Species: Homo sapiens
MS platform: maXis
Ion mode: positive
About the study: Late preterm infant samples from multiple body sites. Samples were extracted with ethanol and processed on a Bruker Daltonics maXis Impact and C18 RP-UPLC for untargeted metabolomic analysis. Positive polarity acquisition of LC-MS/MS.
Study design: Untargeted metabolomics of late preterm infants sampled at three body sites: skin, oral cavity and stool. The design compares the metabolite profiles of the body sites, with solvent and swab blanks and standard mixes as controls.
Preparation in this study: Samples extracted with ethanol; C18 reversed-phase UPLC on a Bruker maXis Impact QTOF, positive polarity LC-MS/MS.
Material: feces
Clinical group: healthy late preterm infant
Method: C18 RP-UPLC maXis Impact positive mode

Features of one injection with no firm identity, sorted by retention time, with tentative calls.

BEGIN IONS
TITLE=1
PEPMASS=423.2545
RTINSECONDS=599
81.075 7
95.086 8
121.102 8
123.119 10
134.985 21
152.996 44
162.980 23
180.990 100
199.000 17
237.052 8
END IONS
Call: Fragments with one fitting formula: 121.102 C9H13+, 95.086 C7H11+. No confident formula. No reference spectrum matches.

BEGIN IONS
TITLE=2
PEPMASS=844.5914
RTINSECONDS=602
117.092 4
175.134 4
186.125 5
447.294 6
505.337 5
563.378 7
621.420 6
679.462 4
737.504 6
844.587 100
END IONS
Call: No confident formula. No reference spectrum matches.

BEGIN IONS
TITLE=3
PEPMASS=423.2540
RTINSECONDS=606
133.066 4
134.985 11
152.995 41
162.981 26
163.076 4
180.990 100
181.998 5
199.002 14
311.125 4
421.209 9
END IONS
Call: Likely formula C20H39O7P ([M+H]+, ion C20H40O7P+). This scan alone may not settle the call.
Annotated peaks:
311.125: C12H24O7P+
180.990: C4H6O6P+
162.981: C4H4O5P+
152.995: C3H6O5P+
134.985: C3H4O4P+
133.066: C9H9O+
Possible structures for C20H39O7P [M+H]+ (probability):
dibutyl 2-dibutoxyphosphorylbutanedioate, CCCCOC(=O)CC(C(=O)OCCCC)P(=O)(OCCCC)OCCCC 0.26
(1,4-dioctoxy-1,4-dioxobutan-2-yl)phosphonic acid, CCCCCCCCOC(=O)CC(C(=O)OCCCCCCCC)P(=O)(O)O 0.10
something else 0.64

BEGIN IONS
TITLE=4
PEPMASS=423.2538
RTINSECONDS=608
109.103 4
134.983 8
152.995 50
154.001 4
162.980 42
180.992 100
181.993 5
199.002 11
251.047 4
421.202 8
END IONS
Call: Ion formula probably C20H40O7P+. This scan alone may not settle the call.

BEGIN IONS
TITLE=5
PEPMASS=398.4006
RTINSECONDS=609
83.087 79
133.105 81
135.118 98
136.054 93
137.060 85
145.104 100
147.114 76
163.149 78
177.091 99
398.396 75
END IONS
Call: Ion formula probably C25H52NO2+. This scan alone may not settle the call.
Annotated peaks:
398.396: C25H52NO2+ precursor
163.149: C12H19+
135.118: C10H15+
83.087: C6H11+

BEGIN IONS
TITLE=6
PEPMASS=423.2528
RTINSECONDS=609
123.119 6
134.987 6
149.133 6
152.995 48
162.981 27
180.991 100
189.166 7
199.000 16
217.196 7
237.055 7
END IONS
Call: Likely formula C20H39O7P ([M+H]+, ion C20H40O7P+). This scan alone may not settle the call.
Annotated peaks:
217.196: C16H25+
180.991: C4H6O6P+
152.995: C3H6O5P+
149.133: C11H17+
Possible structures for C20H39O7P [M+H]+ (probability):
dibutyl 2-dibutoxyphosphorylbutanedioate, CCCCOC(=O)CC(C(=O)OCCCC)P(=O)(OCCCC)OCCCC 0.30
(1,4-dioctoxy-1,4-dioxobutan-2-yl)phosphonic acid, CCCCCCCCOC(=O)CC(C(=O)OCCCCCCCC)P(=O)(O)O 0.11
something else 0.59

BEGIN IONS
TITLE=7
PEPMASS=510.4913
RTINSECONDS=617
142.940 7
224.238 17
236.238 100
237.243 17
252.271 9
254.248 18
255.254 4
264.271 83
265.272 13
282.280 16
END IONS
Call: Tentatively the lipid Cer 32:1;O2 (C32H63NO3, [M+H]+). This scan alone may not settle the call.
Annotated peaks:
282.280: C18H36NO+
264.271: C18H34N+
254.248: C16H32NO+
252.271: C17H34N+
236.238: C16H30N+
224.238: C15H30N+

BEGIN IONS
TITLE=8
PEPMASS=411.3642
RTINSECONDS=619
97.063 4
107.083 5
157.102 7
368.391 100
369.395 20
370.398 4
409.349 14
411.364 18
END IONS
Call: Ion formula probably C29H47O+. This scan alone may not settle the call. Some main peaks are unassigned, so the spectrum may be mixed.

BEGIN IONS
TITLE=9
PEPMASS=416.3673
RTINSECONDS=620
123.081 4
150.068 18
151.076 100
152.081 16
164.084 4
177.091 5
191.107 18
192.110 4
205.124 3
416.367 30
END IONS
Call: Tentative formulas, best first: C24H50NO4+ (79% of fragment height). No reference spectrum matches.

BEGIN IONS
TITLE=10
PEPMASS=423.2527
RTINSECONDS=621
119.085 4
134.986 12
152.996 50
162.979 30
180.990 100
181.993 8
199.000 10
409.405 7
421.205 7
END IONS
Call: Likely formula C20H39O7P ([M+H]+, ion C20H40O7P+). This scan alone may not settle the call.
Annotated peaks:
180.990: C4H6O6P+
162.979: C4H4O5P+
152.996: C3H6O5P+
119.085: C9H11+
Possible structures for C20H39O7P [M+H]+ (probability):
dibutyl 2-dibutoxyphosphorylbutanedioate, CCCCOC(=O)CC(C(=O)OCCCC)P(=O)(OCCCC)OCCCC 0.30
(1,4-dioctoxy-1,4-dioxobutan-2-yl)phosphonic acid, CCCCCCCCOC(=O)CC(C(=O)OCCCCCCCC)P(=O)(O)O 0.11
something else 0.59

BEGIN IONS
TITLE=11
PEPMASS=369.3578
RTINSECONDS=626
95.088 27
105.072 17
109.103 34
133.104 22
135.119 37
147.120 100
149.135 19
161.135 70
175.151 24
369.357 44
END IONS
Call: Fragments with one fitting formula: 109.103 C8H13+. No confident formula. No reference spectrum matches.

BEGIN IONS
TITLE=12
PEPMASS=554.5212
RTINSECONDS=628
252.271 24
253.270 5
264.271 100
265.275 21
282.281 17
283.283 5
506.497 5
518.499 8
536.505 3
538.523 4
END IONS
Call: Tentative formulas, best first: C38H68NO+ (58% of fragment height). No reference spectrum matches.

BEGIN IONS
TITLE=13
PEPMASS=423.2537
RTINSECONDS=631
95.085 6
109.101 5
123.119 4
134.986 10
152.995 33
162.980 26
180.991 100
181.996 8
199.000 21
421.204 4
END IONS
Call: Ion formula probably C20H40O7P+. This scan alone may not settle the call.
Annotated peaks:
180.991: C4H6O6P+
162.980: C4H4O5P+
152.995: C3H6O5P+
109.101: C8H13+
95.085: C7H11+
Possible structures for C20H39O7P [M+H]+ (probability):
dibutyl 2-dibutoxyphosphorylbutanedioate, CCCCOC(=O)CC(C(=O)OCCCC)P(=O)(OCCCC)OCCCC 0.23
(1,4-dioctoxy-1,4-dioxobutan-2-yl)phosphonic acid, CCCCCCCCOC(=O)CC(C(=O)OCCCCCCCC)P(=O)(O)O 0.08
something else 0.69

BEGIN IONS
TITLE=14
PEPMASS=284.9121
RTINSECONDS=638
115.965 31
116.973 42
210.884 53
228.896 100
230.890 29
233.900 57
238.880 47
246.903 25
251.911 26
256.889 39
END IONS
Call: Reads as inorganic or metal-containing ion.

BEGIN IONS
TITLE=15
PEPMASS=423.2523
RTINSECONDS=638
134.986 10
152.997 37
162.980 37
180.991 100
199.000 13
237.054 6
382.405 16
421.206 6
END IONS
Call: [M+H]+ of C20H39O7P; best candidate, uncertain: dibutyl 2-dibutoxyphosphorylbutanedioate, CCCCOC(=O)CC(C(=O)OCCCC)P(=O)(OCCCC)OCCCC. This scan alone may not settle the call.
Annotated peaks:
237.054: C8H14O6P+
199.000: C4H8O7P+
180.991: C4H6O6P+
162.980: C4H4O5P+
134.986: C3H4O4P+
Possible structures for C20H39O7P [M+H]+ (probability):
dibutyl 2-dibutoxyphosphorylbutanedioate, CCCCOC(=O)CC(C(=O)OCCCC)P(=O)(OCCCC)OCCCC 0.53
something else 0.47
